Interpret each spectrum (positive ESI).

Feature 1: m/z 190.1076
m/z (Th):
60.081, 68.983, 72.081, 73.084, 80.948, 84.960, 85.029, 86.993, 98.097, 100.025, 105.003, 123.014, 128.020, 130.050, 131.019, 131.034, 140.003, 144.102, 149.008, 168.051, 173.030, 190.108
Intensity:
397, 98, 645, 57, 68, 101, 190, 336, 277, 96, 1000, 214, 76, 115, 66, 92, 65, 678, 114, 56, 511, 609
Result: Ion formula C8H16NO4+; adduct and structure open. Eluted at 0.3 min.
Annotated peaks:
  60.081 C3H10N+
  72.081 C4H10N+
  85.029 C4H5O2+
  98.097 C6H12N+ (C2H4O4 lost)
  130.050 C5H8NO3+ (C3H8O lost)
  131.034 C5H7O4+ (C3H9N lost)
  144.102 C7H14NO2+ (CH2O2 lost)
  190.108 C8H16NO4+ precursor

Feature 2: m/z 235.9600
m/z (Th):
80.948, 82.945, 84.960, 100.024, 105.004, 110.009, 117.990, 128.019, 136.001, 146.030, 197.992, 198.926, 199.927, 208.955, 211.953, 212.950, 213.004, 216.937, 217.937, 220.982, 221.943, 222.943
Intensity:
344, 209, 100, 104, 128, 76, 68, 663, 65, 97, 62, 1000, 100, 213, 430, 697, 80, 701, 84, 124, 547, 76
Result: Reads as inorganic or metal-containing ion. Eluted at 0.3 min.

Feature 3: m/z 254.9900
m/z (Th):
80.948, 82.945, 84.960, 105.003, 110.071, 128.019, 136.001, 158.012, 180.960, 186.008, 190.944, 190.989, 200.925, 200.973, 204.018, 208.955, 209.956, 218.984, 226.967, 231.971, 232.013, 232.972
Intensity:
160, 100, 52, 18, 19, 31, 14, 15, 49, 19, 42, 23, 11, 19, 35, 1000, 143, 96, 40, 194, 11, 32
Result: Reads as inorganic or metal-containing ion. Eluted at 0.4 min.

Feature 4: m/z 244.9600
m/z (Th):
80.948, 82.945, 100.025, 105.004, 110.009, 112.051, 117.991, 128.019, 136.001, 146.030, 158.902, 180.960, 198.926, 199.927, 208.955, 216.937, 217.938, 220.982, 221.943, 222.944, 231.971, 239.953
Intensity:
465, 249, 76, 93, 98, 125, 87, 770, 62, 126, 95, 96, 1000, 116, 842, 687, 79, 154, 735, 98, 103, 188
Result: Reads as inorganic or metal-containing ion. Eluted at 0.3 min.

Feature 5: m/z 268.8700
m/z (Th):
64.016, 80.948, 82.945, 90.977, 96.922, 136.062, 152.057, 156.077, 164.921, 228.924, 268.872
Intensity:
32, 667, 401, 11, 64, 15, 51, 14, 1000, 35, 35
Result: Reads as inorganic or metal-containing ion. Eluted at 0.3 min.

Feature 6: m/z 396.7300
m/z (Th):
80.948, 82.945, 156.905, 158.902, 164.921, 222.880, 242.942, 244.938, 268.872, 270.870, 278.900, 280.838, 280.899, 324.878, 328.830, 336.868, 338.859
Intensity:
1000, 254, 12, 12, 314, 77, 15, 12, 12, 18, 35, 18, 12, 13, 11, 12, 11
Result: Reads as inorganic or metal-containing ion. Eluted at 0.3 min.

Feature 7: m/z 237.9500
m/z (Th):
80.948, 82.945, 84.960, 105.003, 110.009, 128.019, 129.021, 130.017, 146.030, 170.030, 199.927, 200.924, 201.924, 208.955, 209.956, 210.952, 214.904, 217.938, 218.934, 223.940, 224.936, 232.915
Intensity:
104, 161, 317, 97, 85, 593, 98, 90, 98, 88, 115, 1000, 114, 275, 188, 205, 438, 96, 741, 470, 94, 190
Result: Reads as inorganic or metal-containing ion. Eluted at 0.3 min.

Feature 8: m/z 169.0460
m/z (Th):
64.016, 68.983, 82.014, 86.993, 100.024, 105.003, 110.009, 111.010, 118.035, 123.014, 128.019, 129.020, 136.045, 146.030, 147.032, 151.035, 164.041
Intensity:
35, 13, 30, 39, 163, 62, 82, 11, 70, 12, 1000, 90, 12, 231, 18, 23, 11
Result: Reads as magnesium adduct ion (MgC5H9N2O3+). Eluted at 0.3 min.

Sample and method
Source given for the study: environmental samples
Instrument: Q Exactive
Preparation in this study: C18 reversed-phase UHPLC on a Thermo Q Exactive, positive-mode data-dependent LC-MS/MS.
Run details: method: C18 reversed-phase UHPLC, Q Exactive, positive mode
Title: EMP 500 Metabolomics
Repository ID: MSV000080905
